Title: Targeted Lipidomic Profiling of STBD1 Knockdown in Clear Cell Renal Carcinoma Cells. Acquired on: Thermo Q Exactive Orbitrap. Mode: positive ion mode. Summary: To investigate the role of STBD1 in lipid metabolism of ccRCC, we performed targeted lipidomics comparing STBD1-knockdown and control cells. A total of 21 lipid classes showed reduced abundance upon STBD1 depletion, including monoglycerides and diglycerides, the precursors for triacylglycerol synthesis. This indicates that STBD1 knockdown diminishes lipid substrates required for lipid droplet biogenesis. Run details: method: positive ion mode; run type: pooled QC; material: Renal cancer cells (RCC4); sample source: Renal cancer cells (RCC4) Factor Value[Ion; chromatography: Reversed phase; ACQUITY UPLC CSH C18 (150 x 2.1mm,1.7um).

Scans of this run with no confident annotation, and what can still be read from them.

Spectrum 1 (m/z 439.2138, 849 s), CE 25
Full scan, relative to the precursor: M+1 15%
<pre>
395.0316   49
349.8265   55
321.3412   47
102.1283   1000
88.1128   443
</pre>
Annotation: Fragments with one fitting formula: 102.1283 C6H16N+, 88.1128 C5H14N+.

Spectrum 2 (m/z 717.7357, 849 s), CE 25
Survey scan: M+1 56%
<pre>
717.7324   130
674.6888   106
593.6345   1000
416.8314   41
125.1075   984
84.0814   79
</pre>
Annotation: Fragments with one fitting formula: 125.1075 C7H13N2+, 84.0814 C5H10N+.

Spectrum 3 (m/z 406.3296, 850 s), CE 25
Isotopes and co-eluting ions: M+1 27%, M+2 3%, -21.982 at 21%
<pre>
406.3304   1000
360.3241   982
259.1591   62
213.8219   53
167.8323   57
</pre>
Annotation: Tentative composition C23H45NNaO3+. Estimated probability 0.52.
Ranked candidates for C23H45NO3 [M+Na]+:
- Serinolamide A, CCCCCCCCCCCCCC=CCCC(=O)N(C)C(CO)COC, p=23%
- none of these, p=77%
Peak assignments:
- 360.3241 C22H43NNaO+
- 406.3304 C23H45NNaO3+ precursor

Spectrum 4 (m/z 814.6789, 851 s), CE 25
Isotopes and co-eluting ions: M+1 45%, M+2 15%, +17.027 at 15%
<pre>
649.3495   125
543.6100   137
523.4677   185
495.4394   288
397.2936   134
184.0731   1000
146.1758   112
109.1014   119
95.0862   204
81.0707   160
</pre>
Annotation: Fragments with one fitting formula: 109.1014 C8H13+, 95.0862 C7H11+, 81.0707 C6H9+.

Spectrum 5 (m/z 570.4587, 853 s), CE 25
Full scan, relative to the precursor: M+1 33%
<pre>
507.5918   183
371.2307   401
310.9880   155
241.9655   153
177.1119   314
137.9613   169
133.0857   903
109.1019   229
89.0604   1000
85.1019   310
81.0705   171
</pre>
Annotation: Ion C29H64NO9+, likely [M+NH4]+ of C29H60O9; structure open. Likely class: Organooxygen compounds. This scan alone may not settle the call. Estimated probability 0.90.
Ranked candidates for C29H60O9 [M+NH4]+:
- CCCCCCCCCCCC(C)OCCOCCOCCOCCOCCOCCOCCOCCO, p=23%
- CCCCCCCCCCCCCOCCOCCOCCOCCOCCOCCOCCOCCO, p=13%
- CCCCCCCCCCC(CC)OCCOCCOCCOCCOCCOCCOCCOCCO (in silico), p=3%
- CCCCCCC(CCCCCC)OCCOCCOCCOCCOCCOCCOCCOCCO (in silico), p=3%
- none of these, p=58%
Peak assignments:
- 81.0705 C6H9+
- 85.1019 C6H13+
- 89.0604 C4H9O2+
- 109.1019 C8H13+
- 133.0857 C6H13O3+
- 177.1119 C8H17O4+

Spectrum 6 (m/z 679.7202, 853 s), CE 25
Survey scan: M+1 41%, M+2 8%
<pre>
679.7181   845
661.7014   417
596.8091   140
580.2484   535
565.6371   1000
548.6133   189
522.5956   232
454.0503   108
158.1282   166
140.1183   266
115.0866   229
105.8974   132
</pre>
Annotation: Likely inorganic or metal-containing ion. Estimated probability 0.80.

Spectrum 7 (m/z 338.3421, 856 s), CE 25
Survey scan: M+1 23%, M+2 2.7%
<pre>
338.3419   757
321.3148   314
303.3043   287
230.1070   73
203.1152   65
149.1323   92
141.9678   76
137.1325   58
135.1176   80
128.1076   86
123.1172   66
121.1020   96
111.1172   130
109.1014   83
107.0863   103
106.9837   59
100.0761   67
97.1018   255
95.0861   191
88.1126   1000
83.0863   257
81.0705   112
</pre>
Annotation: Probably FA 22:1 amide, C22H43NO, as [M+H]+. Estimated probability 0.82.
Peak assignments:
- 81.0705 C6H9+
- 83.0863 C6H11+
- 88.1126 C5H14N+
- 95.0861 C7H11+
- 97.1018 C7H13+
- 100.0761 C5H10NO+
- 107.0863 C8H11+
- 109.1014 C8H13+
- 111.1172 C8H15+
- 121.1020 C9H13+
- 123.1172 C9H15+
- 128.1076 C7H14NO+
- 135.1176 C10H15+
- 137.1325 C10H17+
- 149.1323 C11H17+
- 338.3419 C22H44NO+ precursor

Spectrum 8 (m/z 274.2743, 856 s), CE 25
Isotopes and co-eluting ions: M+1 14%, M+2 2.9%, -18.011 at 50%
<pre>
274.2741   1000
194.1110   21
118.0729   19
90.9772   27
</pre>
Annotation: Tentative composition C16H36NO2+.

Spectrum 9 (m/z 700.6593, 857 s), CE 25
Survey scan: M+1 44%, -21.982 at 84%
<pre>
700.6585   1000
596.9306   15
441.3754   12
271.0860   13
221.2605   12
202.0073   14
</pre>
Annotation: Composition C44H87NNaO3+; not identified further. This ion alone may not settle the call.

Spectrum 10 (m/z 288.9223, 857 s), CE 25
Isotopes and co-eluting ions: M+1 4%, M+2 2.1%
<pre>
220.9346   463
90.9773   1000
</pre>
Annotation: Likely inorganic or metal-containing ion. Estimated probability 0.65.

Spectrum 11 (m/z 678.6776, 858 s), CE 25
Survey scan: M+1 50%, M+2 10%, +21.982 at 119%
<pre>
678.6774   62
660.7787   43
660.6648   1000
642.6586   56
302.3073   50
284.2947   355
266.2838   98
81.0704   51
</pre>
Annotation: Composition C44H88NO3+; not identified further. This scan alone may not settle the call.

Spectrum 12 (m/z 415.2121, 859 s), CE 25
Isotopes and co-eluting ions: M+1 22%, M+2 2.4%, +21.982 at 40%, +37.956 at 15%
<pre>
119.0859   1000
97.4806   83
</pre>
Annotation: Tentative composition C24H31O6+. Estimated probability 0.52.
Ranked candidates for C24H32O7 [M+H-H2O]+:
- Schizandrin, COc1cc2c(c(OC)c1OC)-c1c(cc(OC)c(OC)c1OC)CC(C)(O)C(C)C2, p=30%
- none of these, p=70%
Peak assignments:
- 119.0859 C9H11+

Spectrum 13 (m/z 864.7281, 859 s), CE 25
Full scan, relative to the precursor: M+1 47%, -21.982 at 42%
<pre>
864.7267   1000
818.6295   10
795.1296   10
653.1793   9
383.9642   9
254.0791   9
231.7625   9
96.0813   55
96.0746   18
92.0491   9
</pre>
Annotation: A weak lead: HexCer 44:0;O2, C50H99NO8, [M+Na]+. This ion alone may not settle the call. Estimated probability 0.69.
Peak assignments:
- 92.0491 C6H6N+
- 96.0813 C6H10N+
- 864.7267 C50H99NNaO8+ precursor

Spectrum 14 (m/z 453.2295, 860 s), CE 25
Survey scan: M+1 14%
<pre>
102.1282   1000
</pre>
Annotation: Fragments with one fitting formula: 102.1282 C6H16N+.

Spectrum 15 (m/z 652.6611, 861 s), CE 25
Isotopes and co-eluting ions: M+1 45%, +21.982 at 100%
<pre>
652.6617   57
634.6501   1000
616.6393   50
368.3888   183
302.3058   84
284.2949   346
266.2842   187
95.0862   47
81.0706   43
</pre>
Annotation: Composition C42H86NO3+; not identified further.

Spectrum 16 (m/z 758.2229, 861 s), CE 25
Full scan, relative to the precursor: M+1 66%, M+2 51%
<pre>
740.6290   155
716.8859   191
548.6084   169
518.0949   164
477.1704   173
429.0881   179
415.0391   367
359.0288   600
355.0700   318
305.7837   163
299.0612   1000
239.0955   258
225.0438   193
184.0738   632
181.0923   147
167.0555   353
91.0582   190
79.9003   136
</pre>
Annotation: Likely siloxane background ion. Estimated probability 0.95.
